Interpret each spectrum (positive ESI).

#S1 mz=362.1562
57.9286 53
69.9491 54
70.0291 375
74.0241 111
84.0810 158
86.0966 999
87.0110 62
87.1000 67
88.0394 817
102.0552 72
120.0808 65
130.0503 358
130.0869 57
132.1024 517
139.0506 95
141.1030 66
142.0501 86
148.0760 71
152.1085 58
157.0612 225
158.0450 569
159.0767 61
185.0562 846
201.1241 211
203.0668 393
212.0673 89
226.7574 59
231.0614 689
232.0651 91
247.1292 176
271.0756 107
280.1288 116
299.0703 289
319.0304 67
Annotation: C14H24N3O8+; most likely C14H23N3O8 as [M+H]+. No structure assigned. Class: Polypeptides. (p = 0.96). Retention time: 0.9 min.
Assigned peaks: 70.0291 C3H4NO+; 74.0241 C2H4NO2+; 84.0810 C5H10N+; 86.0966 C5H12N+; 88.0394 C3H6NO2+; 102.0552 C4H8NO2+; 120.0808 C8H10N+; 130.0503 C5H8NO3+; 130.0869 C6H12NO2+; 132.1024 C6H14NO2+; 139.0506 C6H7N2O2+; 141.1030 C7H13N2O+; 142.0501 C6H8NO3+; 148.0760 C9H10NO+; 157.0612 C6H9N2O3+; 158.0450 C6H8NO4+; 159.0767 C6H11N2O3+; 185.0562 C7H9N2O4+ (loss of C7H15NO4); 201.1241 C9H17N2O3+ (loss of C5H7NO5); 203.0668 C7H11N2O5+ (loss of C7H13NO3); 212.0673 C8H10N3O4+ (loss of C6H14O4); 231.0614 C8H11N2O6+ (loss of C6H13NO2); 247.1292 C10H19N2O5+ (loss of C4H5NO3); 280.1288 C13H18N3O4+ (loss of CH6O4)
Structure candidates for C14H23N3O8 [M+H]+, most likely first: 0.15 Asp-Asp-Ile, CCC(C)C(NC(=O)C(CC(=O)O)NC(=O)C(N)CC(=O)O)C(=O)O; 0.14 Asp-Asp-Leu, CC(C)CC(NC(=O)C(CC(=O)O)NC(=O)C(N)CC(=O)O)C(=O)O; 0.71 none of these

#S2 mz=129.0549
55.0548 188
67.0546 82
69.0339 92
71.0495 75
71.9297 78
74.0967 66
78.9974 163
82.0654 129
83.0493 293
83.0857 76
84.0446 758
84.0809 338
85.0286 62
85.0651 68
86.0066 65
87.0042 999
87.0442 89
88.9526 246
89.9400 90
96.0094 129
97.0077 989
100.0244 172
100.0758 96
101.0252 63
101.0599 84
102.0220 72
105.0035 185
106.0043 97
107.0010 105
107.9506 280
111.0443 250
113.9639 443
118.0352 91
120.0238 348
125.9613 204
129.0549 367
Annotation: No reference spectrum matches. No formula scored well. Neutral losses: H2O to 111.0443, CH2O2 to 83.0493, C2H2O3 to 55.0548. Fragments with one fitting formula: 111.0443 C6H7O2+, 101.0599 C5H9O2+, 87.0442 C4H7O2+, 85.0651 C5H9O+, 85.0286 C4H5O2+, 84.0446 C4H6NO+, 83.0493 C5H7O+, 71.0495 C4H7O+, 69.0339 C4H5O+, 67.0546 C5H7+, 55.0548 C4H7+. Often a marker: 84.0446 (glutamate or glutamine fragment); isomers are possible. Retention time: 1.2 min.

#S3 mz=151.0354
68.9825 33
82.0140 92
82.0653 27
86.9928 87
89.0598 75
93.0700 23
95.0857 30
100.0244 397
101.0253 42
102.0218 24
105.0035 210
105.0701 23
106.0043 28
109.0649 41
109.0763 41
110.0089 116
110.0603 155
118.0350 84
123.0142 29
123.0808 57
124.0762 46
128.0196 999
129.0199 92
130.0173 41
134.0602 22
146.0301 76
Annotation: Reads as magnesium adduct ion (MgC5H7N2O2+). (p = 0.79). Retention time: 1.1 min.

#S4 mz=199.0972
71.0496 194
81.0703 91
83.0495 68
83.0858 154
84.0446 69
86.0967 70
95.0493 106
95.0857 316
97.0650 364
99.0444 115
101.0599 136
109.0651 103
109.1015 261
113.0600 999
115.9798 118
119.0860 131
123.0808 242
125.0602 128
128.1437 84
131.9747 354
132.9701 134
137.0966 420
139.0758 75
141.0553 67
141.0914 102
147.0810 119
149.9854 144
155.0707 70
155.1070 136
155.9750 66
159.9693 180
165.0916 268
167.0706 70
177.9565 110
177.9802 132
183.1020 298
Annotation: C10H15O4+; most likely C10H14O4 as [M+H]+. No structure assigned. (p = 0.74). Retention time: 1.3 min.
Assigned peaks: 71.0496 C4H7O+ (loss of C6H8O3); 81.0703 C6H9+ (loss of C4H6O4); 83.0495 C5H7O+ (loss of C5H8O3); 83.0858 C6H11+ (loss of C4H4O4); 95.0493 C6H7O+ (loss of C4H8O3); 95.0857 C7H11+ (loss of C3H4O4); 97.0650 C6H9O+ (loss of C4H6O3); 99.0444 C5H7O2+ (loss of C5H8O2); 101.0599 C5H9O2+ (loss of C5H6O2); 109.0651 C7H9O+ (loss of C3H6O3); 109.1015 C8H13+ (loss of C2H2O4); 113.0600 C6H9O2+ (loss of C4H6O2); 119.0860 C9H11+ (loss of CH4O4); 125.0602 C7H9O2+ (loss of C3H6O2); 137.0966 C9H13O+ (loss of CH2O3); 139.0758 C8H11O2+ (loss of C2H4O2); 141.0553 C7H9O3+ (loss of C3H6O); 141.0914 C8H13O2+ (loss of C2H2O2); 155.0707 C8H11O3+ (loss of C2H4O); 155.1070 C9H15O2+ (loss of CO2); 167.0706 C9H11O3+ (loss of CH4O)

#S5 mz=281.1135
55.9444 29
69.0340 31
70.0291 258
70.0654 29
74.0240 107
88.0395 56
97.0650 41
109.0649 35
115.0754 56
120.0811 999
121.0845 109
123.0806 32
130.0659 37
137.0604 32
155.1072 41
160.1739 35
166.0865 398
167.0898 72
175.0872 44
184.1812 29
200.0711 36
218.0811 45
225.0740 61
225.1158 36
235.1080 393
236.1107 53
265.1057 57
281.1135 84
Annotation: [M+H]+ of C13H16N2O5; best candidate, uncertain: beta-aspartyl-phenylalanine, NC(CC(=O)NC(Cc1ccccc1)C(=O)O)C(=O)O. (p = 0.60). Retention time: 1.3 min.
Assigned peaks: 70.0291 C3H4NO+; 74.0240 C2H4NO2+; 88.0395 C3H6NO2+ (loss of C10H11NO3); 97.0650 C6H9O+ (loss of C7H8N2O4); 115.0754 C6H11O2+ (loss of C7H6N2O3); 120.0811 C8H10N+ (loss of C5H7NO5); 155.1072 C9H15O2+ (loss of C4H2N2O3); 166.0865 C9H12NO2+ (loss of C4H5NO3); 175.0872 C10H11N2O+ (loss of C3H6O4); 218.0811 C12H12NO3+ (loss of CH5NO2); 235.1080 C12H15N2O3+ (loss of CH2O2); 281.1135 C13H17N2O5+ precursor
Structure candidates for C13H16N2O5 [M+H]+, most likely first: 0.60 beta-aspartyl-phenylalanine, NC(CC(=O)NC(Cc1ccccc1)C(=O)O)C(=O)O; 0.05 Asp-Phe, NC(CC(=O)O)C(=O)NC(Cc1ccccc1)C(=O)O; 0.35 none of these

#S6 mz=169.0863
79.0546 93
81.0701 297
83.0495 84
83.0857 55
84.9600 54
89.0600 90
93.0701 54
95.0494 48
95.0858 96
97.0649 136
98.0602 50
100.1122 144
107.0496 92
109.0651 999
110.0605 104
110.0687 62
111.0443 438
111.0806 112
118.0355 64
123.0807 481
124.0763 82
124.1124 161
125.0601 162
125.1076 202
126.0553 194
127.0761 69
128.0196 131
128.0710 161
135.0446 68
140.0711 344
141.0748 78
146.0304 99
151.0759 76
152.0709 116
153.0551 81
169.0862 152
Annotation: C9H13O3+; most likely C9H12O3 as [M+H]+. No structure assigned. (p = 0.81). Retention time: 1.0 min.
Assigned peaks: 79.0546 C6H7+ (loss of C3H6O3); 81.0701 C6H9+ (loss of C3H4O3); 83.0495 C5H7O+ (loss of C4H6O2); 83.0857 C6H11+ (loss of C3H2O3); 89.0600 C4H9O2+ (loss of C5H4O); 93.0701 C7H9+ (loss of C2H4O3); 95.0494 C6H7O+ (loss of C3H6O2); 95.0858 C7H11+ (loss of C2H2O3); 97.0649 C6H9O+ (loss of C3H4O2); 107.0496 C7H7O+ (loss of C2H6O2); 109.0651 C7H9O+ (loss of C2H4O2); 111.0443 C6H7O2+ (loss of C3H6O); 111.0806 C7H11O+ (loss of C2H2O2); 125.0601 C7H9O2+ (loss of C2H4O); 127.0761 C7H11O2+ (loss of C2H2O); 135.0446 C8H7O2+ (loss of CH6O); 151.0759 C9H11O2+ (loss of H2O); 153.0551 C8H9O3+ (loss of CH4); 169.0862 C9H13O3+ precursor
Structure candidates for C9H12O3 [M+H]+, most likely first: 0.09 3-methyl-2-(3-oxobutyl)-2H-furan-5-one, CC(=O)CCC1OC(=O)C=C1C; 0.05 3,5-dimethyl-5-(2-oxopropyl)furan-2-one, CC(=O)CC1(C)C=C(C)C(=O)O1; 0.04 CC(=O)CCC1=C(C)COC1=O (in silico); 0.82 none of these

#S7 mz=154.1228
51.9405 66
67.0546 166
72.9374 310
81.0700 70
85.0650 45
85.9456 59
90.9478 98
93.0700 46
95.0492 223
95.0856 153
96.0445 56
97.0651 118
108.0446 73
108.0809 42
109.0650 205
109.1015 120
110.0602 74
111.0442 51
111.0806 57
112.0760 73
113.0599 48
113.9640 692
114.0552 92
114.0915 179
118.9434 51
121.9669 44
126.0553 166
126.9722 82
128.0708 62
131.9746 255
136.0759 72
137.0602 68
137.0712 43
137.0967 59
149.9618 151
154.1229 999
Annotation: Composition C9H16NO+; not identified further. This scan alone may not settle the call. Retention time: 1.3 min.

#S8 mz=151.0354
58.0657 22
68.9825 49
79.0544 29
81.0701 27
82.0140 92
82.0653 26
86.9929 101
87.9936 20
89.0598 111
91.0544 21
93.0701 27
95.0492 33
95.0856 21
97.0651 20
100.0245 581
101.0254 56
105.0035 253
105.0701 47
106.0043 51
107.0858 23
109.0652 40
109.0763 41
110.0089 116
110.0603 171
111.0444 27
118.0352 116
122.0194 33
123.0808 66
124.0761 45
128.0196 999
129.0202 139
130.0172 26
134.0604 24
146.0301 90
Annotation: Reads as magnesium adduct ion (MgC5H7N2O2+). (p = 0.79). Retention time: 0.9 min.

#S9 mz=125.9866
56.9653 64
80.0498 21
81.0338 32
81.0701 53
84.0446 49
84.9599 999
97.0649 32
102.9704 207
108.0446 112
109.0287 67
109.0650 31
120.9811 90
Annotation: Reads as calcium adduct ion (CaC3H4NO2+). (p = 0.65). Retention time: 1.3 min.

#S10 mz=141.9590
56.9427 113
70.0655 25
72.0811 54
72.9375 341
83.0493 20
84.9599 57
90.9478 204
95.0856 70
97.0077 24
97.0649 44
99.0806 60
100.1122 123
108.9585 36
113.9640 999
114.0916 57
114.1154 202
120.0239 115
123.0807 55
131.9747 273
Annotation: Likely inorganic or metal-containing ion. (p = 0.80). Retention time: 1.0 min.

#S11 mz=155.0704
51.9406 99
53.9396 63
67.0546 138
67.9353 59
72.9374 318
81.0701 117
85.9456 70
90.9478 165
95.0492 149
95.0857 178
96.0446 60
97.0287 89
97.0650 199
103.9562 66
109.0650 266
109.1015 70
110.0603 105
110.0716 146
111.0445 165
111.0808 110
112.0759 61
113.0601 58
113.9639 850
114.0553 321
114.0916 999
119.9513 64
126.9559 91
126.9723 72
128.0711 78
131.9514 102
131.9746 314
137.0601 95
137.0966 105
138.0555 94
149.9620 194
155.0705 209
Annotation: Best ion formula, uncertain: C8H11O3+. Much of the strong signal is not assigned to this ion. Retention time: 1.0 min.

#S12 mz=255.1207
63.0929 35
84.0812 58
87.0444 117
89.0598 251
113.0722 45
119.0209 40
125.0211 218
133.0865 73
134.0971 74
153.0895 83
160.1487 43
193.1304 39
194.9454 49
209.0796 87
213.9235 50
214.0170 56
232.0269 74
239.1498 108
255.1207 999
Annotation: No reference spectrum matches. No formula scored well. Neutral losses: C2H6O to 209.0796. Fragments with one fitting formula: 134.0971 C9H12N+, 133.0865 C6H13O3+, 89.0598 C4H9O2+, 87.0444 C4H7O2+, 84.0812 C5H10N+. Often a marker: 133.0865 (polyethylene glycol unit), 89.0598 (polyethylene glycol unit), 84.0812 (lysine or pipecolate immonium); isomers are possible. Retention time: 1.1 min.

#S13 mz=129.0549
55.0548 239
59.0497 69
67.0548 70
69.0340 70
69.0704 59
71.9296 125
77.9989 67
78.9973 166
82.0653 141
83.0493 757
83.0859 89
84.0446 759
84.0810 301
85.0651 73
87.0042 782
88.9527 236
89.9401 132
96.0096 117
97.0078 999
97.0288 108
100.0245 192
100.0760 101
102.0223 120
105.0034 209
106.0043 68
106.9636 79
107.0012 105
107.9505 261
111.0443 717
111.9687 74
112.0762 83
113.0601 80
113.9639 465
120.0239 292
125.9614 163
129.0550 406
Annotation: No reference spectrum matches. No formula scored well. Neutral losses: H2O to 111.0443, CH4O to 97.0288, CH2O2 to 83.0493, C2H2O3 to 55.0548. Fragments with one fitting formula: 113.0601 C6H9O2+, 111.0443 C6H7O2+, 97.0288 C5H5O2+, 85.0651 C5H9O+, 84.0446 C4H6NO+, 83.0493 C5H7O+, 69.0704 C5H9+, 69.0340 C4H5O+, 67.0548 C5H7+, 59.0497 C3H7O+, 55.0548 C4H7+. Often a marker: 84.0446 (glutamate or glutamine fragment); isomers are possible. Retention time: 1.0 min.

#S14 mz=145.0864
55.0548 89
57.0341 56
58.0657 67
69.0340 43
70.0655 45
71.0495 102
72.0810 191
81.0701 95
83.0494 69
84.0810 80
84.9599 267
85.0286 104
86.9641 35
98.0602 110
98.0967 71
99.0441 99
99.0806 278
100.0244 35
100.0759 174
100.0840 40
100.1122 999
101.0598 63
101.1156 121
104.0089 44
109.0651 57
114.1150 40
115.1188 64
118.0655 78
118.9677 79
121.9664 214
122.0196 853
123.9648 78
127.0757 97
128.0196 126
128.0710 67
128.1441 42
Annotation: C7H13O3+; most likely C7H12O3 as [M+H]+. No structure assigned. Much of the strong signal is not assigned to this ion. Retention time: 1.2 min.

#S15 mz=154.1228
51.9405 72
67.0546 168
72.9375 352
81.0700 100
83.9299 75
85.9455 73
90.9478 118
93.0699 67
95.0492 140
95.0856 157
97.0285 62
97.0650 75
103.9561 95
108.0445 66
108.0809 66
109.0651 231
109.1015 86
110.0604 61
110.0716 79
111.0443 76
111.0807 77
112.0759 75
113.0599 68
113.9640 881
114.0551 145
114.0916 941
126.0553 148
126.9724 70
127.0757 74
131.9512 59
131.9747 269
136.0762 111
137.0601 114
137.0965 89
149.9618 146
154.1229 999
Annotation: Composition C9H16NO+; not identified further. This scan alone may not settle the call. Retention time: 1.0 min.

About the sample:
Species: Mus musculus
MS platform: Q Exactive
Study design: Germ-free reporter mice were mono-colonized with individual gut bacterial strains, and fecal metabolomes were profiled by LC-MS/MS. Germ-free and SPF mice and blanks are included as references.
Run details: material: feces; treatment: mono-colonized with Paraprevotella clara
Project: Mono-Colonized GF Reporter Mice
MassIVE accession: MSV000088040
